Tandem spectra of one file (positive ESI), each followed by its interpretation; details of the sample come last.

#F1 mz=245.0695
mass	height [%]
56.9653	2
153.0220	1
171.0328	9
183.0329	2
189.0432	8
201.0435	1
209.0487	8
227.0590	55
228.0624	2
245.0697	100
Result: Reads as metal adduct ion. Estimated probability 0.92. RT 3.2 min.

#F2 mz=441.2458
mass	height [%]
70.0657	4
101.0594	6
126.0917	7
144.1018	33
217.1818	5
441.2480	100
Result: By mass alone: 144.1018 C7H14NO2+, 126.0917 C7H12NO+, 101.0594 C5H9O2+. No confident formula. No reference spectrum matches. RT 3.4 min.

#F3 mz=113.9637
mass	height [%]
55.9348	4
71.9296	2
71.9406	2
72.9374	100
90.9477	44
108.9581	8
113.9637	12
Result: Probably not a sample metabolite as such: iron adduct ion, FeC2H4NO+. Estimated probability 0.97. RT 3.3 min.

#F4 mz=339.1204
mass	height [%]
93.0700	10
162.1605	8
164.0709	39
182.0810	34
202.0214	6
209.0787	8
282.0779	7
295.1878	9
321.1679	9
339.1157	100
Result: By mass alone: 93.0700 C7H9+. No confident formula. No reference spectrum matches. RT 3.4 min.

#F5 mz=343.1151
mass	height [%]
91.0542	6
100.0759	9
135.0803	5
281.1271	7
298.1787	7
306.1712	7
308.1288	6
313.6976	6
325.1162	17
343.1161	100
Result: Ion formula probably C17H20NaO6+. Another ion of the same compound would help confirm this. RT 3.4 min.

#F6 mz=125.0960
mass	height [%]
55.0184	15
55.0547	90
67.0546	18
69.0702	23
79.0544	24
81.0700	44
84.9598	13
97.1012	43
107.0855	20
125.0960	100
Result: C8H13O+; most likely C8H12O as [M+H]+. No structure assigned. Estimated probability 0.79. RT 3.2 min.
Assigned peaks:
- 125.0960 C8H13O+ precursor
- 107.0855 C8H11+ loss of H2O
- 97.1012 C7H13+ loss of CO
- 81.0700 C6H9+ loss of C2H4O
- 79.0544 C6H7+ loss of C2H6O
- 69.0702 C5H9+ loss of C3H4O
- 67.0546 C5H7+ loss of C3H6O
- 55.0547 C4H7+ loss of C4H6O
- 55.0184 C3H3O+ loss of C5H10

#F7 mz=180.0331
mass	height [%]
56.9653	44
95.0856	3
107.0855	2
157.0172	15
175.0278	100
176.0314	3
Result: Probably not a sample metabolite as such: calcium adduct ion, CaC7H10NO2+. Estimated probability 0.60. RT 3.2 min.

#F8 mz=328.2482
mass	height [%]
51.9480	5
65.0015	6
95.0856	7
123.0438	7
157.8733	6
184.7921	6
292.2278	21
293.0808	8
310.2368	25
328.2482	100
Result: Ion formula probably C18H34NO4+. Estimated probability 0.87. RT 3.3 min.
Chance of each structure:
- curvularide B, CCC(O)CC(C)C1OC1(C)C=CC(=O)NC(CO)C(C)CC as [M+H]+ (11%)
- CC1CCC(C(C)CCC(O)C2OC(C)(C)OC2C(N)=O)CC1 as [M+H]+ (5%)
- Broussonetine C, O=C(CCCO)CCCCCCCCCC1NC(CO)C(O)C1O as [M+H-H2O]+ (4%)
- something else (80%)
Assigned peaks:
- 328.2482 C18H34NO4+ precursor
- 310.2368 C18H32NO3+ loss of H2O
- 292.2278 C18H30NO2+ loss of 2 H2O
- 123.0438 C7H7O2+
- 95.0856 C7H11+
- 65.0015 C4HO+

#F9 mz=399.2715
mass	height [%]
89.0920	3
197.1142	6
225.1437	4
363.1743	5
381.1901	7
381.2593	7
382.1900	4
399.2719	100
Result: Composition C20H40NaO6+; not identified further. A better scan would help confirm this. RT 3.3 min.

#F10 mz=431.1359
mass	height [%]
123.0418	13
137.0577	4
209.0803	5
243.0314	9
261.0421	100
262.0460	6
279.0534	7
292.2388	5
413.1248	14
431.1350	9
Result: Neutral losses: H2O to 413.1248. No confident formula. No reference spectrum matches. RT 3.2 min.

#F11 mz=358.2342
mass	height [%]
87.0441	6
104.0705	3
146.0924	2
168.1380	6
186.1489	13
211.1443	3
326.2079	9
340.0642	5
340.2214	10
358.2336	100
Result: Ion formula probably C17H32N3O5+. A better scan would help confirm this. Estimated probability 0.76. RT 3.4 min.
Assigned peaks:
- 358.2336 C17H32N3O5+ precursor
- 326.2079 C16H28N3O4+ loss of CH4O
- 211.1443 C11H19N2O2+
- 186.1489 C10H20NO2+
- 168.1380 C10H18NO+
- 146.0924 C5H12N3O2+
- 104.0705 C4H10NO2+
- 87.0441 C4H7O2+

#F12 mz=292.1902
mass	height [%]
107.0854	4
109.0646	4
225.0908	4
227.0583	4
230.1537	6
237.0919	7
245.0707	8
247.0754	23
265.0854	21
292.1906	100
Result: By mass alone: 109.0646 C7H9O+, 107.0854 C8H11+. No confident formula. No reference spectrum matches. RT 3.2 min.

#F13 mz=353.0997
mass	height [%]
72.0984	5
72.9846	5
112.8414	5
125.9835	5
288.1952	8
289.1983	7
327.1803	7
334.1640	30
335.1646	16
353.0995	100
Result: Ion formula probably C18H18NaO6+. Another ion of the same compound would help confirm this. RT 3.3 min.

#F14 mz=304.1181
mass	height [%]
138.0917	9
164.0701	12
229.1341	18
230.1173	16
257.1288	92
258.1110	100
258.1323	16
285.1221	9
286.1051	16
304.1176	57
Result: Neutral losses: C2H2O3 to 230.1173. By mass alone: 138.0917 C8H12NO+. No confident formula. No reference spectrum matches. RT 3.3 min.

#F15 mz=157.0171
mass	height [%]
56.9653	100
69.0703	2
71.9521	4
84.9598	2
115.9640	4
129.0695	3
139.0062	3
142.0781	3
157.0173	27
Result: Reads as inorganic or metal-containing ion. Estimated probability 0.80. RT 3.2 min.

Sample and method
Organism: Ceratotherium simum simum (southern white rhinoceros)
Mass spectrometer: Q Exactive
Preparation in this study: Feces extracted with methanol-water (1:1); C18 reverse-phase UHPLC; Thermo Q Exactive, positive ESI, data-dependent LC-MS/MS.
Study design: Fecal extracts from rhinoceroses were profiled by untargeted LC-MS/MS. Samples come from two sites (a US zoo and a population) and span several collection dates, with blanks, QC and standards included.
Extract: methanol-water (1:1)
Setting: zoo
Latitude and longitude as deposited: 32.88 N, 117.23 W
Material: feces
Sex: female
Health: healthy
Method: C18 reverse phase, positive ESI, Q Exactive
Data set: SD Zoo - Rhino fecal samples 2019
Repository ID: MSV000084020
